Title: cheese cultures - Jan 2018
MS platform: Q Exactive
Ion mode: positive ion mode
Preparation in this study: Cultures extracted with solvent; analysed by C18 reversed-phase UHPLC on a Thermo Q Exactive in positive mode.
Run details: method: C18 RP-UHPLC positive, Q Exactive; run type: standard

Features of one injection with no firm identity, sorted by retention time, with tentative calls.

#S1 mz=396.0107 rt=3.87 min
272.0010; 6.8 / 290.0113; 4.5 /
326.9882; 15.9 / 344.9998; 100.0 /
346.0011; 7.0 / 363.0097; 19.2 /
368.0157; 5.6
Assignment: Ranked ion formulas (unconfirmed): C15H11FN3O5S2+ (75% of fragment height).

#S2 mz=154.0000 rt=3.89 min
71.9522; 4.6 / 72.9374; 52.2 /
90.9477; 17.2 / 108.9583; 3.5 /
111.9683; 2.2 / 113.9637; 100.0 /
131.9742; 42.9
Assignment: Reads as inorganic or metal-containing ion.

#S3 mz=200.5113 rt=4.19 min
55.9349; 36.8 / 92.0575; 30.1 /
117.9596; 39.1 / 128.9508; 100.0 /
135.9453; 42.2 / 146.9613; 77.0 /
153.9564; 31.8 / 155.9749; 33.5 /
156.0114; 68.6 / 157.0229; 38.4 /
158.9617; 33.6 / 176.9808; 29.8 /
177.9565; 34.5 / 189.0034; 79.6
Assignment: Reads as inorganic or metal-containing ion.

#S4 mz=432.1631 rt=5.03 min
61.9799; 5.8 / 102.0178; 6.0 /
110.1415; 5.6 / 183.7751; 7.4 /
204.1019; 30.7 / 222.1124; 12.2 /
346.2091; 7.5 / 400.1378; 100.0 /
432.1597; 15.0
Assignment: Precursor loses CH4O to 400.1378.

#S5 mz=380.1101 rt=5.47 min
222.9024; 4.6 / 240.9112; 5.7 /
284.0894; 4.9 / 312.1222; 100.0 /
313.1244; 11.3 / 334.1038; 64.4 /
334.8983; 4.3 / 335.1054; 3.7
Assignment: Likely formula C19H19NO6 ([M+Na]+, ion C19H19NNaO6+). Another ion of the same compound would help confirm this.
Peaks:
284.0894 = C14H15NNaO4+ (loss of C5H4O2)
334.1038 = C18H17NNaO4+ (loss of CH2O2)

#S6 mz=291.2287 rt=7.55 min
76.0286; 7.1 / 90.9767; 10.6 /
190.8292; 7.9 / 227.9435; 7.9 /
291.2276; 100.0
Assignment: The ion is C17H32NaO2+. Another ion of the same compound would help confirm this.

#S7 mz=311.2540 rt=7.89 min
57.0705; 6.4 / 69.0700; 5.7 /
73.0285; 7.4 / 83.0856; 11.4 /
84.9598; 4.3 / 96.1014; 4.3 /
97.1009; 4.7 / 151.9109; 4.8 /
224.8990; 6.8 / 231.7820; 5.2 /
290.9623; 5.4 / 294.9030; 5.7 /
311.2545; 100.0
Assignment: Tentative composition C17H36NaO3+. Another ion of the same compound would help confirm this.

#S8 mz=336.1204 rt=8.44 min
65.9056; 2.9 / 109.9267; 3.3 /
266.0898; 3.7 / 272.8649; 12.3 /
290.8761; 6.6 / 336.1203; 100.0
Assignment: The ion is C18H19NNaO4+. Another ion of the same compound would help confirm this.

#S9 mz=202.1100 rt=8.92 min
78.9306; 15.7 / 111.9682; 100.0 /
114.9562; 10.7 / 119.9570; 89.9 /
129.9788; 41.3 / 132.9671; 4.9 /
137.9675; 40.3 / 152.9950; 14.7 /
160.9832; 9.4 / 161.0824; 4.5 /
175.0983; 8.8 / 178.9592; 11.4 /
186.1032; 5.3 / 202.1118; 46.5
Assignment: Tentative composition C10H12N5+. This spectrum alone may not be enough to confirm it. Some main peaks are unassigned, so the spectrum may be mixed.

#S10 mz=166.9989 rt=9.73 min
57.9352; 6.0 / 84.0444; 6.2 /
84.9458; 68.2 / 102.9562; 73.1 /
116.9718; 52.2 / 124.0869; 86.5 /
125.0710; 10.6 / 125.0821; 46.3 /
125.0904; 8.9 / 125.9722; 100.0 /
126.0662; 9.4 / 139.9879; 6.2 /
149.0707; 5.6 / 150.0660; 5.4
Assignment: Reads as inorganic or metal-containing ion.

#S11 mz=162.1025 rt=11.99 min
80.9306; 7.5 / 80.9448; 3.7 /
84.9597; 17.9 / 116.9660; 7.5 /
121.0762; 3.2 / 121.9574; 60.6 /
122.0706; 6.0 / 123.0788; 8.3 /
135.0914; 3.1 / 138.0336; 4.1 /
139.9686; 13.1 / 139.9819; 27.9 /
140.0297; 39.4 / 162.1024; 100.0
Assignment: Tentative composition C9H12N3+. Another ion of the same compound would help confirm this. Some main peaks are unassigned, so the spectrum may be mixed.

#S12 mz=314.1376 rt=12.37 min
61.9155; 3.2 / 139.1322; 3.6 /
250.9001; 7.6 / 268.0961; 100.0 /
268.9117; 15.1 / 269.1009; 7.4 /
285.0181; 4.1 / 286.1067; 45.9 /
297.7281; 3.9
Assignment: Likely Coumarin 314, CCOC(=O)c1cc2cc3c4c(c2oc1=O)CCCN4CCC3 or a close isomer (C18H19NO4, [M+H]+). Likely class: Coumarins and derivatives.
Peaks:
268.0961 = C16H14NO3+ (loss of C2H6O)
286.1067 = C16H16NO4+ (loss of C2H4)
Possible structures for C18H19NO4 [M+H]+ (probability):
Coumarin 314, CCOC(=O)c1cc2cc3c4c(c2oc1=O)CCCN4CCC3 (0.42)
not listed (0.58)
